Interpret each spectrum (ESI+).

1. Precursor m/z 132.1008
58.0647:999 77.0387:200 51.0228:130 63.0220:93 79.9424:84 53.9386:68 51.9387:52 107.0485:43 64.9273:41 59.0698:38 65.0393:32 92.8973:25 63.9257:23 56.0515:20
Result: Composition C6H14NO2+; not identified further. A better scan would help confirm this. Eluted at 0.1 min.
Possible structures (probability): Alanine betaine, CC(C(=O)[O-])[N+](C)(C)C as [M+H]+ (26%); (2-methoxy-2-oxoethyl)-trimethylazanium, COC(=O)C[N+](C)(C)C as [M]+ (5%); Beta-alanine betaine, C[N+](C)(C)CCC(=O)[O-] as [M+H]+ (4%); (3-hydroxy-2-oxopropyl)-trimethylazanium, C[N+](C)(C)CC(=O)CO as [M]+ (3%); none of these (62%)

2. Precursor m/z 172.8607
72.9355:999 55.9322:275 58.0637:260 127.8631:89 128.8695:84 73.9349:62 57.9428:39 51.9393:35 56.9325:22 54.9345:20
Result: Likely inorganic or metal-containing ion. Eluted at 0.3 min.

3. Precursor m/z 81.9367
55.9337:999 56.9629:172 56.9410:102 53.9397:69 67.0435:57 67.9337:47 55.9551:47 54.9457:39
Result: Likely inorganic or metal-containing ion. Eluted at 0.5 min.

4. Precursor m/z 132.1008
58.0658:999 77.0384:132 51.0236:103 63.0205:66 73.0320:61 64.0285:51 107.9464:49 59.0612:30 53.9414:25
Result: Composition C6H14NO2+; not identified further. A better scan would help confirm this. Eluted at 0.7 min.
Possible structures (probability): Alanine betaine, CC(C(=O)[O-])[N+](C)(C)C as [M+H]+ (26%); (2-methoxy-2-oxoethyl)-trimethylazanium, COC(=O)C[N+](C)(C)C as [M]+ (5%); Beta-alanine betaine, C[N+](C)(C)CCC(=O)[O-] as [M+H]+ (4%); (3-hydroxy-2-oxopropyl)-trimethylazanium, C[N+](C)(C)CC(=O)CO as [M]+ (3%); none of these (62%)

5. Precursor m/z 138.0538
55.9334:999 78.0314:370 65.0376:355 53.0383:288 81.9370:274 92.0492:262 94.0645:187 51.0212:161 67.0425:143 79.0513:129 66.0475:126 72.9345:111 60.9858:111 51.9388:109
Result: Assigned ions: 94.0645 C6H8N+, 92.0492 C6H6N+, 65.0376 C5H5+, 53.0383 C4H5+. Composition C7H8NO2+; not identified further. Some main peaks are unassigned, so the spectrum may be mixed. Eluted at 0.8 min.

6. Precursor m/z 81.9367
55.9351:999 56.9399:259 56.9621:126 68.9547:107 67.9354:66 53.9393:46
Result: Likely inorganic or metal-containing ion. Eluted at 1.0 min.

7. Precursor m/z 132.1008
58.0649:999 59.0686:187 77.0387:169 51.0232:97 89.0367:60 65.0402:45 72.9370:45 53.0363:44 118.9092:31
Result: Ion C6H14NO2+, likely [M+H]+ of C6H13NO2; structure open. A better scan would help confirm this. Eluted at 1.2 min.

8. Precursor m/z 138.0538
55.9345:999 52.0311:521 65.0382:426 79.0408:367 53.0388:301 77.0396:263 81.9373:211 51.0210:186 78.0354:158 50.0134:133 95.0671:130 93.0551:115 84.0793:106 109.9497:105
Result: Composition C7H8NO2+; not identified further. Likely class: Pyridines and derivatives. A better scan would help confirm this. Eluted at 1.3 min.

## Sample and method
Organisms in the study include: Scopulariopsis sp, Beauveria sp.
Instrument: 6545 Quadrupole Time-of-Flight
This injection: material: fungal culture extract; extract: ethyl acetate; strain: CMB-F518
Title: FISH LIBRARY Lipodepsipeptides
Accession: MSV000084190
